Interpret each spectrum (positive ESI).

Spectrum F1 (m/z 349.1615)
strong (>30%): 349.162 [precursor]
medium (5-30%): 125.021 [C4H6NaO3+] 261.147 [C14H22NaO3+]
weak (<5%): 56.965 59.049 [C3H7O+] 115.996 123.081 [C8H11O+] 155.188 187.863 247.129 295.199 305.173 [C16H26NaO4+] 318.045
What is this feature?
Ion formula probably C17H26NaO6+. Elutes at 7.5 min.

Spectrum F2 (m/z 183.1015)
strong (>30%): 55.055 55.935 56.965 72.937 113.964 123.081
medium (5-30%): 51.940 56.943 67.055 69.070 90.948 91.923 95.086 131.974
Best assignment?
Ion formula probably C10H15O3+. Much of the strong signal is not assigned to this ion. Elutes at 7.8 min.

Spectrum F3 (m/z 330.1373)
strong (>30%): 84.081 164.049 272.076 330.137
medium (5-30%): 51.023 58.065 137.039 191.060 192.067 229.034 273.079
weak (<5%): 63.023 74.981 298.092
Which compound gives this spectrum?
Low-mass fragments fit 84.081 C5H10N+, 58.065 C3H8N+, 51.023 C4H3+. No formula scored well. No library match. Elutes at 7.2 min.

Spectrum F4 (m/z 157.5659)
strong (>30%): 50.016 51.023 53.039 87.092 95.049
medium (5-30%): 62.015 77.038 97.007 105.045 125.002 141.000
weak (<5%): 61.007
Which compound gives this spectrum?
No formula scored well. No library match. Elutes at 6.7 min.

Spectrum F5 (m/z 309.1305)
strong (>30%): 56.965 85.028 [C4H5O2+] 309.131 [precursor]
medium (5-30%): 53.039 [C4H5+] 62.929 81.070 [C6H9+] 91.054 [C7H7+] 91.921 91.926 113.060 [C6H9O2+] 123.042 [C5H8NaO2+] 193.083 [C9H14NaO3+] 243.026 286.933
Annotation?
Ion formula probably C14H22NaO6+. Elutes at 8.0 min.

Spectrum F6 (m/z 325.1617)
strong (>30%): 193.084 [C9H14NaO3+] 325.162 [precursor]
medium (5-30%): 181.084 [C8H14NaO3+]
weak (<5%): 69.003 78.930 91.924 108.028 123.042 [C5H8NaO2+] 131.839 183.062 [C7H12NaO4+] 244.183
Identity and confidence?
C15H26NaO6+; most likely C15H26O6 as [M+Na]+. No structure assigned. Elutes at 7.6 min.

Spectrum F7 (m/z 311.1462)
strong (>30%): 123.042 [C5H8NaO2+] 311.147 [precursor]
medium (5-30%): 71.088 91.922 109.045 137.058 [C6H10NaO2+] 203.075 237.109 [C11H18NaO4+]
Identity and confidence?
Ion formula probably C14H24NaO6+. Elutes at 8.1 min.

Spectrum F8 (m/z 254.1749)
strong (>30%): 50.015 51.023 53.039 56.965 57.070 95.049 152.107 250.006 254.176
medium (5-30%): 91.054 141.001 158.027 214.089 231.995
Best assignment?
Low-mass fragments fit 152.107 C9H14NO+, 95.049 C6H7O+, 91.054 C7H7+, 57.070 C4H9+, 53.039 C4H5+, 51.023 C4H3+. No formula scored well. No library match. Elutes at 7.0 min.

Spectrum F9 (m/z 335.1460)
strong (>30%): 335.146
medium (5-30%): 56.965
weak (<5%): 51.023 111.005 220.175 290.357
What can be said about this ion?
Ion formula probably C16H24NaO6+. Elutes at 8.1 min.

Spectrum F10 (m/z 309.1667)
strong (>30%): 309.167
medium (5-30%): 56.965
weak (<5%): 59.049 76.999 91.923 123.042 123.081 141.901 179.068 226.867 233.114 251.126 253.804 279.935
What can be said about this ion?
Ion formula probably C15H26NaO5+. Elutes at 7.7 min.

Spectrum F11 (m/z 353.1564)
strong (>30%): 137.057 [C6H10NaO2+] 223.094 [C10H16NaO4+] 353.154 [precursor]
medium (5-30%): 56.965 59.049 [C3H7O+] 62.929 123.041 [C5H8NaO2+] 125.021 [C4H6NaO3+] 163.073 [C8H12NaO2+] 180.075 181.083 [C8H14NaO3+] 223.074 224.097
weak (<5%): 55.935
What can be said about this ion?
C16H26NaO7+; most likely C16H26O7 as [M+Na]+. No structure assigned. Elutes at 7.2 min.

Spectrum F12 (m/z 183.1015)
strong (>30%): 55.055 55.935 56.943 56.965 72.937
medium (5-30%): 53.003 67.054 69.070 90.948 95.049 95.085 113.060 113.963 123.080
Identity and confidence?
Ion formula probably C10H15O3+. Much of the strong signal is not assigned to this ion. Elutes at 6.6 min.

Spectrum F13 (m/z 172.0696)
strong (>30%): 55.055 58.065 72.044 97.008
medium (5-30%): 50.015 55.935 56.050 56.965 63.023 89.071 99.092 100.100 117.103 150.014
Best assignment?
Low-mass fragments fit 89.071 C3H9N2O+, 72.044 C3H6NO+. No formula scored well. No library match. Elutes at 7.7 min.

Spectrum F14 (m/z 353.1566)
strong (>30%): 137.057 [C6H10NaO2+] 223.094 [C10H16NaO4+] 353.157 [precursor]
medium (5-30%): 62.929 80.023 105.054 [C4H9O3+] 123.042 [C5H8NaO2+] 125.021 [C4H6NaO3+] 138.065 163.073 [C8H12NaO2+] 165.052 [C7H10NaO3+]
What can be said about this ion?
Ion formula probably C16H26NaO7+. Elutes at 8.0 min.

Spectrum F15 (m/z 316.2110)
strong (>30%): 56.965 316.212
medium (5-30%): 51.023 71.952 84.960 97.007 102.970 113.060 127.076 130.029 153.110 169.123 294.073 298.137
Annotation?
Low-mass fragments fit 169.123 C10H17O2+, 113.060 C6H9O2+, 51.023 C4H3+. No formula scored well. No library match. Elutes at 6.4 min.

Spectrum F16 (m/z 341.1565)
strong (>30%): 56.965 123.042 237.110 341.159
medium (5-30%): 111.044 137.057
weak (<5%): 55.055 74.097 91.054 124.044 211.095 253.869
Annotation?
Low-mass fragments fit 111.044 C6H7O2+, 91.054 C7H7+, 74.097 C4H12N+, 55.055 C4H7+. No formula scored well. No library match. Elutes at 6.9 min.

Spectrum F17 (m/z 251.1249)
strong (>30%): 59.049 [C3H7O+] 193.083 [C9H14NaO3+] 251.125 [precursor]
medium (5-30%): 56.965 117.091 [C6H13O2+]
weak (<5%): 56.952 153.944
Best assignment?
C12H20NaO4+; most likely C12H20O4 as [M+Na]+. No structure assigned. Elutes at 6.4 min.

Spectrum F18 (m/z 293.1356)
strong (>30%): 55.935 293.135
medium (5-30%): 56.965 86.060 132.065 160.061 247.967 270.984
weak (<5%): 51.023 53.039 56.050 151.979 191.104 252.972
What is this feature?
Low-mass fragments fit 132.065 C5H10NO3+, 86.060 C4H8NO+, 56.050 C3H6N+, 53.039 C4H5+, 51.023 C4H3+. No formula scored well. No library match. Elutes at 6.5 min.

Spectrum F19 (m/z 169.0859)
strong (>30%): 55.935 56.965 81.070 [C6H9+] 109.065 [C7H9O+] 123.080 [C8H11O+]
medium (5-30%): 50.016 [C4H2+•] 51.023 [C4H3+] 53.003 [C3HO+] 53.039 [C4H5+] 55.055 [C4H7+] 57.070 [C4H9+] 67.054 [C5H7+] 79.054 [C6H7+] 95.049 [C6H7O+]
Best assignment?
C9H13O3+; most likely C9H12O3 as [M+H]+. No structure assigned. Elutes at 7.9 min.

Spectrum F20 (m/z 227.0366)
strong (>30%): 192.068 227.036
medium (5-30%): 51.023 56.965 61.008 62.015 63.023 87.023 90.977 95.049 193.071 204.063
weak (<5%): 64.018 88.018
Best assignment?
Ranked ion formulas (unconfirmed): C13H8ClN2+ (score 0.88, explains 71%). Top candidate: [M+H]+ of C13H7ClN2. Assuming C13H8ClN2+: peaks explained: 64.018 C4H2N+, 63.023 C5H3+, 51.023 C4H3+. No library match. Elutes at 6.8 min.

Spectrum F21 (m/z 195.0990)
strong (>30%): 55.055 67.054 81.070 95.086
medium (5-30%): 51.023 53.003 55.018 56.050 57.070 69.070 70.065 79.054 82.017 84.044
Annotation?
Low-mass fragments fit 95.086 C7H11+, 81.070 C6H9+, 70.065 C4H8N+, 69.070 C5H9+, 67.054 C5H7+, 57.070 C4H9+, 56.050 C3H6N+, 55.055 C4H7+, 55.018 C3H3O+. No formula scored well. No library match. Elutes at 7.0 min.

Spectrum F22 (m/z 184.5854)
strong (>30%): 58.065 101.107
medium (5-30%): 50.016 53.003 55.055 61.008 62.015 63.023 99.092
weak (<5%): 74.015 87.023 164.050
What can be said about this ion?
No formula scored well. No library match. Elutes at 7.2 min.

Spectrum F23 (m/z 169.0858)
strong (>30%): 55.935 56.965 81.070 [C6H9+] 109.065 [C7H9O+]
medium (5-30%): 50.016 [C4H2+•] 51.023 [C4H3+] 53.003 [C3HO+] 53.039 [C4H5+] 55.055 [C4H7+] 57.070 [C4H9+] 67.054 [C5H7+] 79.054 [C6H7+] 95.049 [C6H7O+] 123.080 [C8H11O+]
Which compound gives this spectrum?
C9H13O3+; most likely C9H12O3 as [M+H]+. No structure assigned. Elutes at 7.1 min.

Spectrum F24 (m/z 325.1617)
strong (>30%): 325.162 [precursor]
medium (5-30%): 56.965 123.041 [C5H8NaO2+] 209.078 [C9H14NaO4+] 211.094 [C9H16NaO4+]
weak (<5%): 53.032 55.055 [C4H7+] 55.935 59.922 138.924 174.877 193.085
What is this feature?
Ion formula probably C15H26NaO6+. Elutes at 7.0 min.

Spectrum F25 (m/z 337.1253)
strong (>30%): 125.021 [C4H6NaO3+] 223.094 [C10H16NaO4+] 337.125 [precursor]
medium (5-30%): 56.965 69.981 123.042 [C5H8NaO2+] 310.729
What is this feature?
Ion formula probably C15H22NaO7+. Elutes at 7.2 min.

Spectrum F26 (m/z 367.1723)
strong (>30%): 367.172 [precursor]
medium (5-30%): 56.965 91.924 123.042 [C5H8NaO2+] 181.084 [C8H14NaO3+] 193.084 [C9H14NaO3+]
weak (<5%): 75.874 165.052 [C7H10NaO3+] 179.067 [C8H12NaO3+] 237.110 [C11H18NaO4+] 279.120 [C13H20NaO5+] 324.002
What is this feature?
Ion formula probably C17H28NaO7+. Elutes at 8.2 min.

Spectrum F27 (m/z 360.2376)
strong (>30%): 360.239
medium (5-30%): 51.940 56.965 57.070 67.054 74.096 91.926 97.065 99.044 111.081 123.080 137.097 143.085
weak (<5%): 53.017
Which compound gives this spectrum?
Low-mass fragments fit 143.085 C11H11+, 137.097 C9H13O+, 111.081 C7H11O+, 99.044 C5H7O2+, 97.065 C6H9O+, 74.096 C4H12N+, 67.054 C5H7+, 57.070 C4H9+. No formula scored well. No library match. Elutes at 7.3 min.

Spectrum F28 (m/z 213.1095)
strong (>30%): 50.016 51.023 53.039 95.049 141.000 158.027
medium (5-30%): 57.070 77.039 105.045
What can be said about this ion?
Low-mass fragments fit 105.045 C6H5N2+, 57.070 C4H9+. Ranked ion formulas (unconfirmed): C7H13N6O2+ (score 0.21, explains 77%); C9H18NaO4+ (score 0.12, explains 71%). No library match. Elutes at 7.5 min.

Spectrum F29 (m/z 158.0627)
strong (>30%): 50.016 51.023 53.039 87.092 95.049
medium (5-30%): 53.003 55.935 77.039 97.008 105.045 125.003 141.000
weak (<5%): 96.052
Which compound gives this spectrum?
Low-mass fragments fit 95.049 C6H7O+, 53.039 C4H5+, 51.023 C4H3+. Ranked ion formulas (unconfirmed): C7H12NOS+ (score 0.44, explains 58%). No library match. Elutes at 6.7 min.

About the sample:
Organism or sample type: Homo sapiens
Acquired on: Q Exactive
Clinical group: first episode psychosis
Material: plasma
Dataset: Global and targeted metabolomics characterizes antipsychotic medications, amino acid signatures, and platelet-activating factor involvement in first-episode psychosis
